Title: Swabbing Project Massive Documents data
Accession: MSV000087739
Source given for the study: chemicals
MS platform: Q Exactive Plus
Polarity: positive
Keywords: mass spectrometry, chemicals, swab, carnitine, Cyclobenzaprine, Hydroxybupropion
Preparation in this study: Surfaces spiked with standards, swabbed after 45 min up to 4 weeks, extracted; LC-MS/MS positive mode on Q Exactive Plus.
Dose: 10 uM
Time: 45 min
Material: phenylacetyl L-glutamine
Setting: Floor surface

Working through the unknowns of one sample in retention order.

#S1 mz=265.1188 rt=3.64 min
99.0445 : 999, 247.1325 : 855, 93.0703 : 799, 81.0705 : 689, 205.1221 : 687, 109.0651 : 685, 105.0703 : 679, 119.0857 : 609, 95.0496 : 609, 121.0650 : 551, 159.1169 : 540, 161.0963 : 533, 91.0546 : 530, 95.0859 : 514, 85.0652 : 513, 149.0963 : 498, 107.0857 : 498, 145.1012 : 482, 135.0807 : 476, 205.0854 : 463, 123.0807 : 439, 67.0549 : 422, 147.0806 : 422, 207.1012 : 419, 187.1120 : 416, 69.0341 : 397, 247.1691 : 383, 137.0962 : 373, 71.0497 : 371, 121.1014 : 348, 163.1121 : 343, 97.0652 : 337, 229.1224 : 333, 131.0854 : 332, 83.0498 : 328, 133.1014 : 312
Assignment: [M+H]+ of C13H16N2O4, probably Phenylacetylglutamine, NC(=O)CCC(NC(=O)Cc1ccccc1)C(=O)O. A better scan would help confirm this. Estimated probability 0.75.
Assigned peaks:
207.1012 = C12H15O3+ (loss of CH2N2O)
205.0854 = C12H13O3+ (loss of CH4N2O)
163.1121 = C11H15O+
161.0963 = C11H13O+
159.1169 = C12H15+
149.0963 = C10H13O+
147.0806 = C10H11O+
145.1012 = C11H13+
137.0962 = C9H13O+
135.0807 = C9H11O+
133.1014 = C10H13+
131.0854 = C10H11+
123.0807 = C8H11O+
121.1014 = C9H13+
121.0650 = C8H9O+
119.0857 = C9H11+
109.0651 = C7H9O+
107.0857 = C8H11+
105.0703 = C8H9+
99.0445 = C5H7O2+
97.0652 = C6H9O+
95.0859 = C7H11+
95.0496 = C6H7O+
93.0703 = C7H9+
91.0546 = C7H7+ benzyl/tropylium
85.0652 = C5H9O+
83.0498 = C5H7O+
81.0705 = C6H9+
71.0497 = C4H7O+
69.0341 = C4H5O+
67.0549 = C5H7+
Candidates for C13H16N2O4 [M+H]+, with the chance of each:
Phenylacetylglutamine, NC(=O)CCC(NC(=O)Cc1ccccc1)C(=O)O: 75%
not listed: 25%

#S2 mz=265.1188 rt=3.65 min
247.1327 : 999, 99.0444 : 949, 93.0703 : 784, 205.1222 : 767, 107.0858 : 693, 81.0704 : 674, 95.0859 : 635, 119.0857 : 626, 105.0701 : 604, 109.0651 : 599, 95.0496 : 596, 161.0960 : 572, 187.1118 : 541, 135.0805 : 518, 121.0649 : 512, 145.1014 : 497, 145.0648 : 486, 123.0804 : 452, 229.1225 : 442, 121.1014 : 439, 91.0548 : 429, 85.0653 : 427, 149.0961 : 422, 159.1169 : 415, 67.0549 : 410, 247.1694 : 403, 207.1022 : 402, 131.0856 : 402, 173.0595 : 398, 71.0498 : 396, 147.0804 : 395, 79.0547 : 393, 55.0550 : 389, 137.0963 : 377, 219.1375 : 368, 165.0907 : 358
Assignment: The ion is C13H17N2O4+. Class: Carboxylic acids and derivatives. A better scan would help confirm this. Estimated probability 0.98.
Assigned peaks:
207.1022 = C12H15O3+ (loss of CH2N2O)
173.0595 = C11H9O2+ (loss of C2H8N2O2)
165.0907 = C10H13O2+
161.0960 = C11H13O+
159.1169 = C12H15+
149.0961 = C10H13O+
147.0804 = C10H11O+
145.1014 = C11H13+
145.0648 = C10H9O+
137.0963 = C9H13O+
135.0805 = C9H11O+
131.0856 = C10H11+
123.0804 = C8H11O+
121.1014 = C9H13+
121.0649 = C8H9O+
119.0857 = C9H11+
109.0651 = C7H9O+
107.0858 = C8H11+
105.0701 = C8H9+
99.0444 = C5H7O2+
95.0859 = C7H11+
95.0496 = C6H7O+
93.0703 = C7H9+
91.0548 = C7H7+
85.0653 = C5H9O+
81.0704 = C6H9+
79.0547 = C6H7+
71.0498 = C4H7O+
67.0549 = C5H7+
55.0550 = C4H7+

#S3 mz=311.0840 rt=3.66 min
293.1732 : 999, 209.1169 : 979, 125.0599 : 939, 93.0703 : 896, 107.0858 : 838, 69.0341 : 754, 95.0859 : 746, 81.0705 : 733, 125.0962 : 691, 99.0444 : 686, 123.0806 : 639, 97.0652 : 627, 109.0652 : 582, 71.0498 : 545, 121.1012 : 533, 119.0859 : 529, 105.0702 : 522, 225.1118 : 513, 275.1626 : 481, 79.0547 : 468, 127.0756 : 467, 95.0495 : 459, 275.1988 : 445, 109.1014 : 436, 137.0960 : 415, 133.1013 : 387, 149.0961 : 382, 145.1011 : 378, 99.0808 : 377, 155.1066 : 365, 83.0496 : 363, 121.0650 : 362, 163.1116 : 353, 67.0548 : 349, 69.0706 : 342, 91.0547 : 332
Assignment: Ion formula probably C12H15N4O4S+. A better scan would help confirm this. Estimated probability 0.88.
Assigned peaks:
225.1118 = C10H15N3O3+•
209.1169 = C10H15N3O2+•
155.1066 = C9H15O2+
149.0961 = C10H13O+
137.0960 = C9H13O+
133.1013 = C10H13+
127.0756 = C7H11O2+
125.0962 = C8H13O+
125.0599 = C7H9O2+
123.0806 = C8H11O+
121.1012 = C9H13+
121.0650 = C8H9O+
119.0859 = C9H11+
109.1014 = C8H13+
109.0652 = C7H9O+
107.0858 = C8H11+
105.0702 = C8H9+
99.0808 = C6H11O+
99.0444 = C5H7O2+
97.0652 = C6H9O+
95.0859 = C7H11+
95.0495 = C6H7O+
93.0703 = C7H9+
91.0547 = C7H7+
83.0496 = C5H7O+
81.0705 = C6H9+
79.0547 = C6H7+
71.0498 = C4H7O+
69.0706 = C5H9+
69.0341 = C4H5O+
67.0548 = C5H7+

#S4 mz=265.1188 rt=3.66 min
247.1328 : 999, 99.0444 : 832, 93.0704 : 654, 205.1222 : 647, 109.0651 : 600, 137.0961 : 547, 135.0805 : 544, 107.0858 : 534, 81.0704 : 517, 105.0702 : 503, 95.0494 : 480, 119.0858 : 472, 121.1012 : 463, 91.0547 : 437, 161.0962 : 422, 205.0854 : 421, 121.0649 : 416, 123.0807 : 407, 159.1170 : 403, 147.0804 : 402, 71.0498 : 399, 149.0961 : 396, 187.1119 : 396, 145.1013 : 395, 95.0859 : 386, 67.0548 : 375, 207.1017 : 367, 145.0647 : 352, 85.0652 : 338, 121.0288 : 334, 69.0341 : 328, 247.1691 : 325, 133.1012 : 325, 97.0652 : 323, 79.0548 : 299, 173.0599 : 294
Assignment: The ion is C13H17N2O4+. Class: Carboxylic acids and derivatives. A better scan would help confirm this. Estimated probability 0.98.
Assigned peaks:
207.1017 = C12H15O3+ (loss of CH2N2O)
205.0854 = C12H13O3+ (loss of CH4N2O)
173.0599 = C11H9O2+ (loss of C2H8N2O2)
161.0962 = C11H13O+
159.1170 = C12H15+
149.0961 = C10H13O+
147.0804 = C10H11O+
145.1013 = C11H13+
145.0647 = C10H9O+
137.0961 = C9H13O+
135.0805 = C9H11O+
133.1012 = C10H13+
123.0807 = C8H11O+
121.1012 = C9H13+
121.0649 = C8H9O+
121.0288 = C7H5O2+
119.0858 = C9H11+
109.0651 = C7H9O+
107.0858 = C8H11+
105.0702 = C8H9+
99.0444 = C5H7O2+
97.0652 = C6H9O+
95.0859 = C7H11+
95.0494 = C6H7O+
93.0704 = C7H9+
91.0547 = C7H7+
85.0652 = C5H9O+
81.0704 = C6H9+
79.0548 = C6H7+
71.0498 = C4H7O+
69.0341 = C4H5O+
67.0548 = C5H7+

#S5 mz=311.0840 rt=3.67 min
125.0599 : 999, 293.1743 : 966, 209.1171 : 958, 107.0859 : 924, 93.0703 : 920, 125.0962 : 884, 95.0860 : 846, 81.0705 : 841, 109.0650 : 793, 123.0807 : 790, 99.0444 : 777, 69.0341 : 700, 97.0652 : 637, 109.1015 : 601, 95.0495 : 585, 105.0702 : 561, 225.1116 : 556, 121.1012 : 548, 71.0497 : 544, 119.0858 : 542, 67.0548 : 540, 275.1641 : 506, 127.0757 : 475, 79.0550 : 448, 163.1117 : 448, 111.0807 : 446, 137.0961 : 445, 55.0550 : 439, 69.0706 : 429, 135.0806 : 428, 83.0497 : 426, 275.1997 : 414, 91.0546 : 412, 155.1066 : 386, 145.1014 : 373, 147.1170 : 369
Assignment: [M+H]+ of C12H14N4O4S; probably Sulfadimethoxine, COc1cc(NS(=O)(=O)c2ccc(N)cc2)nc(OC)n1 or a near isomer. A better scan would help confirm this. Estimated probability 0.73.
Assigned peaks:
225.1116 = C10H15N3O3+•
209.1171 = C10H15N3O2+•
155.1066 = C9H15O2+
137.0961 = C9H13O+
135.0806 = C9H11O+
127.0757 = C7H11O2+
125.0962 = C8H13O+
125.0599 = C7H9O2+
123.0807 = C8H11O+
121.1012 = C9H13+
119.0858 = C9H11+
111.0807 = C7H11O+
109.1015 = C8H13+
109.0650 = C7H9O+
107.0859 = C8H11+
105.0702 = C8H9+
99.0444 = C5H7O2+
97.0652 = C6H9O+
95.0860 = C7H11+
95.0495 = C6H7O+
93.0703 = C7H9+
91.0546 = C7H7+
83.0497 = C5H7O+
81.0705 = C6H9+
79.0550 = C6H7+
71.0497 = C4H7O+
69.0706 = C5H9+
69.0341 = C4H5O+
67.0548 = C5H7+
55.0550 = C4H7+
Candidates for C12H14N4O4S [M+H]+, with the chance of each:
Sulfadimethoxine, COc1cc(NS(=O)(=O)c2ccc(N)cc2)nc(OC)n1: 31%
Sulfadoxine, COc1ncnc(NS(=O)(=O)c2ccc(N)cc2)c1OC: 6%
sulphamoprine, COc1cc(OC)nc(NS(=O)(=O)c2ccc(N)cc2)n1: 5%
not listed: 58%

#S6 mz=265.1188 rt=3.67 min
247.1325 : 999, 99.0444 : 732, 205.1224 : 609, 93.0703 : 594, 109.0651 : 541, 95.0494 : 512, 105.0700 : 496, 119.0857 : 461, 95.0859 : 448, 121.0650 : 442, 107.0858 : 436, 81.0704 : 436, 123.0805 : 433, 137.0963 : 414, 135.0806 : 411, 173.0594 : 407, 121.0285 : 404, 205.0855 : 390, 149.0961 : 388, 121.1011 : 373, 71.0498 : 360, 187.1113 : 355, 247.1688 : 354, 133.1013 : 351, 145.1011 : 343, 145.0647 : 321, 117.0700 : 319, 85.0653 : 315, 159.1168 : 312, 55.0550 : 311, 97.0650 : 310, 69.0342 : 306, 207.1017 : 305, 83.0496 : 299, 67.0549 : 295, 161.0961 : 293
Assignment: The ion is C13H17N2O4+. Class: Carboxylic acids and derivatives. A better scan would help confirm this. Estimated probability 0.98.
Assigned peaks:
207.1017 = C12H15O3+ (loss of CH2N2O)
205.0855 = C12H13O3+ (loss of CH4N2O)
173.0594 = C11H9O2+ (loss of C2H8N2O2)
161.0961 = C11H13O+
159.1168 = C12H15+
149.0961 = C10H13O+
145.1011 = C11H13+
145.0647 = C10H9O+
137.0963 = C9H13O+
135.0806 = C9H11O+
133.1013 = C10H13+
123.0805 = C8H11O+
121.1011 = C9H13+
121.0650 = C8H9O+
121.0285 = C7H5O2+
119.0857 = C9H11+
117.0700 = C9H9+
109.0651 = C7H9O+
107.0858 = C8H11+
105.0700 = C8H9+
99.0444 = C5H7O2+
97.0650 = C6H9O+
95.0859 = C7H11+
95.0494 = C6H7O+
93.0703 = C7H9+
85.0653 = C5H9O+
83.0496 = C5H7O+
81.0704 = C6H9+
71.0498 = C4H7O+
69.0342 = C4H5O+
67.0549 = C5H7+
55.0550 = C4H7+

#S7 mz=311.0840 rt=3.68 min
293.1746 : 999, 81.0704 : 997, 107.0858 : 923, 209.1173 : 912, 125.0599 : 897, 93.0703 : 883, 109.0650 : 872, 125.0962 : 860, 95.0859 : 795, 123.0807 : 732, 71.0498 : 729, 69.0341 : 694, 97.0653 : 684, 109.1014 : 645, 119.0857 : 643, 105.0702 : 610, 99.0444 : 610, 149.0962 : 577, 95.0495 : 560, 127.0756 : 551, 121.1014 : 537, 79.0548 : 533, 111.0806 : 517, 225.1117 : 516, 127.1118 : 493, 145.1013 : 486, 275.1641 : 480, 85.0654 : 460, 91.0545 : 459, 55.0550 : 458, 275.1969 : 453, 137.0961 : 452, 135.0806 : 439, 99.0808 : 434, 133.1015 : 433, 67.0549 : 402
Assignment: Ion formula probably C12H15N4O4S+. A better scan would help confirm this. Estimated probability 0.86.
Assigned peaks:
225.1117 = C10H15N3O3+•
209.1173 = C10H15N3O2+•
149.0962 = C10H13O+
137.0961 = C9H13O+
135.0806 = C9H11O+
133.1015 = C10H13+
127.0756 = C7H11O2+
125.0962 = C8H13O+
125.0599 = C7H9O2+
123.0807 = C8H11O+
121.1014 = C9H13+
119.0857 = C9H11+
111.0806 = C7H11O+
109.1014 = C8H13+
109.0650 = C7H9O+
107.0858 = C8H11+
105.0702 = C8H9+
99.0808 = C6H11O+
99.0444 = C5H7O2+
97.0653 = C6H9O+
95.0859 = C7H11+
95.0495 = C6H7O+
93.0703 = C7H9+
91.0545 = C7H7+
85.0654 = C5H9O+
81.0704 = C6H9+
79.0548 = C6H7+
71.0498 = C4H7O+
69.0341 = C4H5O+
67.0549 = C5H7+
55.0550 = C4H7+

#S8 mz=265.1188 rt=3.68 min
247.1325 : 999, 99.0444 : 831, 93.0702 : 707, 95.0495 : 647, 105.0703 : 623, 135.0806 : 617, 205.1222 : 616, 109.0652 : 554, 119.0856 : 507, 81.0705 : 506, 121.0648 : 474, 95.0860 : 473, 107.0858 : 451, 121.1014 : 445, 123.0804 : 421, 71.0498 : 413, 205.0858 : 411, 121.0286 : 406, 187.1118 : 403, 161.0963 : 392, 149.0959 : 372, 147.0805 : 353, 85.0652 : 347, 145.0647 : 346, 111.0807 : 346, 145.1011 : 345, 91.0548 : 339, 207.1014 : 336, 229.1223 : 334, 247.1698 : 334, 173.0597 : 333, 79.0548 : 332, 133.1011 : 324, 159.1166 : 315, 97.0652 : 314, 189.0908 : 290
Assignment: The ion is C13H17N2O4+. A better scan would help confirm this. Estimated probability 0.98.
Assigned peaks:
207.1014 = C12H15O3+ (loss of CH2N2O)
205.0858 = C12H13O3+ (loss of CH4N2O)
189.0908 = C12H13O2+ (loss of CH4N2O2)
173.0597 = C11H9O2+ (loss of C2H8N2O2)
161.0963 = C11H13O+
159.1166 = C12H15+
149.0959 = C10H13O+
147.0805 = C10H11O+
145.1011 = C11H13+
145.0647 = C10H9O+
135.0806 = C9H11O+
133.1011 = C10H13+
123.0804 = C8H11O+
121.1014 = C9H13+
121.0648 = C8H9O+
121.0286 = C7H5O2+
119.0856 = C9H11+
111.0807 = C7H11O+
109.0652 = C7H9O+
107.0858 = C8H11+
105.0703 = C8H9+
99.0444 = C5H7O2+
97.0652 = C6H9O+
95.0860 = C7H11+
95.0495 = C6H7O+
93.0702 = C7H9+
91.0548 = C7H7+
85.0652 = C5H9O+
81.0705 = C6H9+
79.0548 = C6H7+
71.0498 = C4H7O+

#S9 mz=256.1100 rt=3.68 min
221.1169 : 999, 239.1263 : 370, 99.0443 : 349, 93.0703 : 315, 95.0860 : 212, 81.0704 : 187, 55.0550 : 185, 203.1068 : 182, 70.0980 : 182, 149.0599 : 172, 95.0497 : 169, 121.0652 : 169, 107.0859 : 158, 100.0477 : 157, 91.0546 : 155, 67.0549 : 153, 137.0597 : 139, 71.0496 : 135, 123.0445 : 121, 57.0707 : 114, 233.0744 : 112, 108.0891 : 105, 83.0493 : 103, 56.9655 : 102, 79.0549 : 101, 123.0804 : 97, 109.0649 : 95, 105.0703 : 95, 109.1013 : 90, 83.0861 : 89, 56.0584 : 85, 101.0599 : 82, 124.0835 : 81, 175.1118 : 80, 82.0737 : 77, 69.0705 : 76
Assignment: Small ions: 109.1013 C8H13+, 107.0859 C8H11+, 105.0703 C8H9+, 95.0860 C7H11+, 95.0497 C6H7O+, 93.0703 C7H9+, 91.0546 C7H7+, 83.0861 C6H11+, 81.0704 C6H9+, 79.0549 C6H7+, 69.0705 C5H9+, 67.0549 C5H7+, 57.0707 C4H9+, 55.0550 C4H7+. Commonly read as 91.0546 (benzyl or tropylium), though other structures fit.

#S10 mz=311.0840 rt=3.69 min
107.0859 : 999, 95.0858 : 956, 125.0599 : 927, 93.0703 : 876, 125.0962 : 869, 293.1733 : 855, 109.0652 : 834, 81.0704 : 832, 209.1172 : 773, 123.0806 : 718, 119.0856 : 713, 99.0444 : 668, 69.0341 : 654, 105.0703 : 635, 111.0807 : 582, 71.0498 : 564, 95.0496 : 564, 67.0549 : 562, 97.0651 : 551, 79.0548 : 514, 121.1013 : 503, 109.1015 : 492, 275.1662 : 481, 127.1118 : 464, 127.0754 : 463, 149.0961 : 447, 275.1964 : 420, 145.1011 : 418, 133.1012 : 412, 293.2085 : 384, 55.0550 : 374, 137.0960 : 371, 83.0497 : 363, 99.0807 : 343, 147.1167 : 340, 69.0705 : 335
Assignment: [M+H]+ of C12H14N4O4S; probably Sulfadimethoxine, COc1cc(NS(=O)(=O)c2ccc(N)cc2)nc(OC)n1 or a near isomer. A better scan would help confirm this. Estimated probability 0.79.
Assigned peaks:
209.1172 = C10H15N3O2+•
149.0961 = C10H13O+
137.0960 = C9H13O+
133.1012 = C10H13+
127.0754 = C7H11O2+
125.0962 = C8H13O+
125.0599 = C7H9O2+
123.0806 = C8H11O+
121.1013 = C9H13+
119.0856 = C9H11+
111.0807 = C7H11O+
109.1015 = C8H13+
109.0652 = C7H9O+
107.0859 = C8H11+
105.0703 = C8H9+
99.0807 = C6H11O+
99.0444 = C5H7O2+
97.0651 = C6H9O+
95.0858 = C7H11+
95.0496 = C6H7O+
93.0703 = C7H9+
83.0497 = C5H7O+
81.0704 = C6H9+
79.0548 = C6H7+
71.0498 = C4H7O+
69.0705 = C5H9+
69.0341 = C4H5O+
67.0549 = C5H7+
55.0550 = C4H7+
Candidates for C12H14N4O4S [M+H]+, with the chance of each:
Sulfadimethoxine, COc1cc(NS(=O)(=O)c2ccc(N)cc2)nc(OC)n1: 35%
Sulfadoxine, COc1ncnc(NS(=O)(=O)c2ccc(N)cc2)c1OC: 7%
sulphamoprine, COc1cc(OC)nc(NS(=O)(=O)c2ccc(N)cc2)n1: 5%
not listed: 53%

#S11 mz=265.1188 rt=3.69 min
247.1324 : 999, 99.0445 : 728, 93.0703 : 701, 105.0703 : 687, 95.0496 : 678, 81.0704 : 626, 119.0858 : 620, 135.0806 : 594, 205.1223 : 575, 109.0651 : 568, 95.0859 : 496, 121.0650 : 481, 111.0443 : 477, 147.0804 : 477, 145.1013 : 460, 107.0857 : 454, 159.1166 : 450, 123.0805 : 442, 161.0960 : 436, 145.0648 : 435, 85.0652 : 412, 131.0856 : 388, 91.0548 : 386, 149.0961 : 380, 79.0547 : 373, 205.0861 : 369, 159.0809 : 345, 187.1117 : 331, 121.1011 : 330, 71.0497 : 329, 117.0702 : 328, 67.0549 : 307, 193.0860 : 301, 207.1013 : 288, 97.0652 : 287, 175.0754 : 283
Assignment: The ion is C13H17N2O4+. A better scan would help confirm this. Estimated probability 0.98.
Assigned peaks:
207.1013 = C12H15O3+ (loss of CH2N2O)
205.0861 = C12H13O3+ (loss of CH4N2O)
193.0860 = C11H13O3+ (loss of C2H4N2O)
175.0754 = C11H11O2+ (loss of C2H6N2O2)
161.0960 = C11H13O+
159.1166 = C12H15+
159.0809 = C11H11O+
149.0961 = C10H13O+
147.0804 = C10H11O+
145.1013 = C11H13+
145.0648 = C10H9O+
135.0806 = C9H11O+
131.0856 = C10H11+
123.0805 = C8H11O+
121.1011 = C9H13+
121.0650 = C8H9O+
119.0858 = C9H11+
117.0702 = C9H9+
111.0443 = C6H7O2+
109.0651 = C7H9O+
107.0857 = C8H11+
105.0703 = C8H9+
99.0445 = C5H7O2+
97.0652 = C6H9O+
95.0859 = C7H11+
95.0496 = C6H7O+
93.0703 = C7H9+
91.0548 = C7H7+
85.0652 = C5H9O+
81.0704 = C6H9+
79.0547 = C6H7+
71.0497 = C4H7O+
67.0549 = C5H7+

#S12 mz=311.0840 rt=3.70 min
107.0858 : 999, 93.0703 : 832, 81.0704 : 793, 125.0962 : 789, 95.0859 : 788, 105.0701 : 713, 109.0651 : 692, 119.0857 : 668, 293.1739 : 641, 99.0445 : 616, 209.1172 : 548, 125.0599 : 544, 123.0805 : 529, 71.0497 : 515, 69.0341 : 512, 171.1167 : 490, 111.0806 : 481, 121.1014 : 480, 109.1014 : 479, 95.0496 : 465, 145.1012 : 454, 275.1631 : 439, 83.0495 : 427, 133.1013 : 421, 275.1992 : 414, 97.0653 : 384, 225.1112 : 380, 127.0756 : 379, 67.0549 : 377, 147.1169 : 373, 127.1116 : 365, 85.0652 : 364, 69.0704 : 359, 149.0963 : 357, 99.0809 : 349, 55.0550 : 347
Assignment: [M+H]+ of C12H14N4O4S; probably Sulfadimethoxine, COc1cc(NS(=O)(=O)c2ccc(N)cc2)nc(OC)n1 or a near isomer. A better scan would help confirm this. Estimated probability 0.82.
Assigned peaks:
225.1112 = C10H15N3O3+•
209.1172 = C10H15N3O2+•
149.0963 = C10H13O+
133.1013 = C10H13+
127.0756 = C7H11O2+
125.0962 = C8H13O+
125.0599 = C7H9O2+
123.0805 = C8H11O+
121.1014 = C9H13+
119.0857 = C9H11+
111.0806 = C7H11O+
109.1014 = C8H13+
109.0651 = C7H9O+
107.0858 = C8H11+
105.0701 = C8H9+
99.0809 = C6H11O+
99.0445 = C5H7O2+
97.0653 = C6H9O+
95.0859 = C7H11+
95.0496 = C6H7O+
93.0703 = C7H9+
85.0652 = C5H9O+
83.0495 = C5H7O+
81.0704 = C6H9+
71.0497 = C4H7O+
69.0704 = C5H9+
69.0341 = C4H5O+
67.0549 = C5H7+
55.0550 = C4H7+
Candidates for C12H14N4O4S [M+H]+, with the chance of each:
Sulfadimethoxine, COc1cc(NS(=O)(=O)c2ccc(N)cc2)nc(OC)n1: 35%
Sulfadoxine, COc1ncnc(NS(=O)(=O)c2ccc(N)cc2)c1OC: 7%
sulphamoprine, COc1cc(OC)nc(NS(=O)(=O)c2ccc(N)cc2)n1: 5%
not listed: 53%

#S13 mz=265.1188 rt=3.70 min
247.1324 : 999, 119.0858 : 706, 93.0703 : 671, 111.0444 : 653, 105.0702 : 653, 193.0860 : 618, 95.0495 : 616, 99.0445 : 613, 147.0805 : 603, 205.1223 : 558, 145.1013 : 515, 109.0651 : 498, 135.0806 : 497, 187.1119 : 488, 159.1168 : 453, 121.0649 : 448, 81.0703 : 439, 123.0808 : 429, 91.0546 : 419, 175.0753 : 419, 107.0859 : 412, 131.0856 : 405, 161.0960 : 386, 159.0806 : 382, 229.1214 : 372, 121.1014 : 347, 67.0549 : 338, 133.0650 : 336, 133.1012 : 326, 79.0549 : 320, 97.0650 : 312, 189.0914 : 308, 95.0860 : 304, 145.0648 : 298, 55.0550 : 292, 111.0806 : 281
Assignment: The ion is C13H17N2O4+. A better scan would help confirm this. Estimated probability 0.98.
Assigned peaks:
193.0860 = C11H13O3+ (loss of C2H4N2O)
189.0914 = C12H13O2+ (loss of CH4N2O2)
175.0753 = C11H11O2+ (loss of C2H6N2O2)
161.0960 = C11H13O+
159.1168 = C12H15+
159.0806 = C11H11O+
147.0805 = C10H11O+
145.1013 = C11H13+
145.0648 = C10H9O+
135.0806 = C9H11O+
133.1012 = C10H13+
133.0650 = C9H9O+
131.0856 = C10H11+
123.0808 = C8H11O+
121.1014 = C9H13+
121.0649 = C8H9O+
119.0858 = C9H11+
111.0806 = C7H11O+
111.0444 = C6H7O2+
109.0651 = C7H9O+
107.0859 = C8H11+
105.0702 = C8H9+
99.0445 = C5H7O2+
97.0650 = C6H9O+
95.0860 = C7H11+
95.0495 = C6H7O+
93.0703 = C7H9+
91.0546 = C7H7+
81.0703 = C6H9+
79.0549 = C6H7+
67.0549 = C5H7+
55.0550 = C4H7+

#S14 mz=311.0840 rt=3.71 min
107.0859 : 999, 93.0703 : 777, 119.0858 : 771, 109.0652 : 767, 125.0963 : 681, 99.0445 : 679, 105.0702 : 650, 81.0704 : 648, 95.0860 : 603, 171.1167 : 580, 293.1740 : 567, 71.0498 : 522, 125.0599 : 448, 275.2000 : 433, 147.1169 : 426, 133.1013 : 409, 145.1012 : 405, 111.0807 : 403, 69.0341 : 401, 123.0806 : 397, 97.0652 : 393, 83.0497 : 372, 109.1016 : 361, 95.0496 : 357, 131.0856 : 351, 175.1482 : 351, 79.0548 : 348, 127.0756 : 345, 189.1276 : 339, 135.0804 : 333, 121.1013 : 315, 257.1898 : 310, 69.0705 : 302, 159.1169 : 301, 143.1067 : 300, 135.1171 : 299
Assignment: [M+H]+ of C12H14N4O4S; probably Sulfadimethoxine, COc1cc(NS(=O)(=O)c2ccc(N)cc2)nc(OC)n1 or a near isomer. Class: Benzene and substituted derivatives. A better scan would help confirm this. Estimated probability 0.84.
Assigned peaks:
189.1276 = C11H15N3+•
135.1171 = C10H15+
135.0804 = C9H11O+
133.1013 = C10H13+
131.0856 = C10H11+
127.0756 = C7H11O2+
125.0963 = C8H13O+
125.0599 = C7H9O2+
123.0806 = C8H11O+
121.1013 = C9H13+
119.0858 = C9H11+
111.0807 = C7H11O+
109.1016 = C8H13+
109.0652 = C7H9O+
107.0859 = C8H11+
105.0702 = C8H9+
99.0445 = C5H7O2+
97.0652 = C6H9O+
95.0860 = C7H11+
95.0496 = C6H7O+
93.0703 = C7H9+
83.0497 = C5H7O+
81.0704 = C6H9+
79.0548 = C6H7+
71.0498 = C4H7O+
69.0705 = C5H9+
69.0341 = C4H5O+
Candidates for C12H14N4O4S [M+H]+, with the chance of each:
Sulfadimethoxine, COc1cc(NS(=O)(=O)c2ccc(N)cc2)nc(OC)n1: 35%
Sulfadoxine, COc1ncnc(NS(=O)(=O)c2ccc(N)cc2)c1OC: 7%
sulphamoprine, COc1cc(OC)nc(NS(=O)(=O)c2ccc(N)cc2)n1: 5%
not listed: 53%

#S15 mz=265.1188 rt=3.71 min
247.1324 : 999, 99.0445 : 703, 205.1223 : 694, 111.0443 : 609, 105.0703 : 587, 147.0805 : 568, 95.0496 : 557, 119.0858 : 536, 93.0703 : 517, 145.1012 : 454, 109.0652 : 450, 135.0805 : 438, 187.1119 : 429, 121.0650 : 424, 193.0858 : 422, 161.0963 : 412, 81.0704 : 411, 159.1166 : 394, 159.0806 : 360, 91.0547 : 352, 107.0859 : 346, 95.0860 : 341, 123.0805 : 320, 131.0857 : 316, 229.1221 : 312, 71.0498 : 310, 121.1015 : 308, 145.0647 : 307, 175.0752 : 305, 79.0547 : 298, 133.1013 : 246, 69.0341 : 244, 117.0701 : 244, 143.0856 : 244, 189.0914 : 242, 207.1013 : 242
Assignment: The ion is C13H17N2O4+. A better scan would help confirm this. Estimated probability 0.98.
Assigned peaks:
207.1013 = C12H15O3+ (loss of CH2N2O)
193.0858 = C11H13O3+ (loss of C2H4N2O)
189.0914 = C12H13O2+ (loss of CH4N2O2)
175.0752 = C11H11O2+ (loss of C2H6N2O2)
161.0963 = C11H13O+
159.1166 = C12H15+
159.0806 = C11H11O+
147.0805 = C10H11O+
145.1012 = C11H13+
145.0647 = C10H9O+
143.0856 = C11H11+
135.0805 = C9H11O+
133.1013 = C10H13+
131.0857 = C10H11+
123.0805 = C8H11O+
121.1015 = C9H13+
121.0650 = C8H9O+
119.0858 = C9H11+
117.0701 = C9H9+
111.0443 = C6H7O2+
109.0652 = C7H9O+
107.0859 = C8H11+
105.0703 = C8H9+
99.0445 = C5H7O2+
95.0860 = C7H11+
95.0496 = C6H7O+
93.0703 = C7H9+
91.0547 = C7H7+
81.0704 = C6H9+
79.0547 = C6H7+
71.0498 = C4H7O+
69.0341 = C4H5O+

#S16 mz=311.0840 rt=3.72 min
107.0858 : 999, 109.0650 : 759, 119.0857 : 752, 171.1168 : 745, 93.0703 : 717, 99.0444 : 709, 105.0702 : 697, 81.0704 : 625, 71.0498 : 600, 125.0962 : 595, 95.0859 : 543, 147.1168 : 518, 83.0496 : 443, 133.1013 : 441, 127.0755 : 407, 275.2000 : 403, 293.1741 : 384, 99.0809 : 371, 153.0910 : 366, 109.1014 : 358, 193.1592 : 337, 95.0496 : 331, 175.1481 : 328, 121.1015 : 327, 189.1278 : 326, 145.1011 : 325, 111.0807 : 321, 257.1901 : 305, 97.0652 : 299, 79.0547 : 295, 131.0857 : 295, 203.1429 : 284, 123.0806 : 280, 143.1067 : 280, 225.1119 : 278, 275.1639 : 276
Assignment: [M+H]+ of C12H14N4O4S; probably Sulfadimethoxine, COc1cc(NS(=O)(=O)c2ccc(N)cc2)nc(OC)n1 or a near isomer. A better scan would help confirm this. Estimated probability 0.85.
Assigned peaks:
225.1119 = C10H15N3O3+•
153.0910 = C9H13O2+
133.1013 = C10H13+
131.0857 = C10H11+
127.0755 = C7H11O2+
125.0962 = C8H13O+
123.0806 = C8H11O+
121.1015 = C9H13+
119.0857 = C9H11+
111.0807 = C7H11O+
109.1014 = C8H13+
109.0650 = C7H9O+
107.0858 = C8H11+
105.0702 = C8H9+
99.0809 = C6H11O+
99.0444 = C5H7O2+
97.0652 = C6H9O+
95.0859 = C7H11+
95.0496 = C6H7O+
93.0703 = C7H9+
83.0496 = C5H7O+
81.0704 = C6H9+
79.0547 = C6H7+
71.0498 = C4H7O+
Candidates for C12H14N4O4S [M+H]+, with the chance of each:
Sulfadimethoxine, COc1cc(NS(=O)(=O)c2ccc(N)cc2)nc(OC)n1: 35%
Sulfadoxine, COc1ncnc(NS(=O)(=O)c2ccc(N)cc2)c1OC: 7%
sulphamoprine, COc1cc(OC)nc(NS(=O)(=O)c2ccc(N)cc2)n1: 5%
not listed: 53%
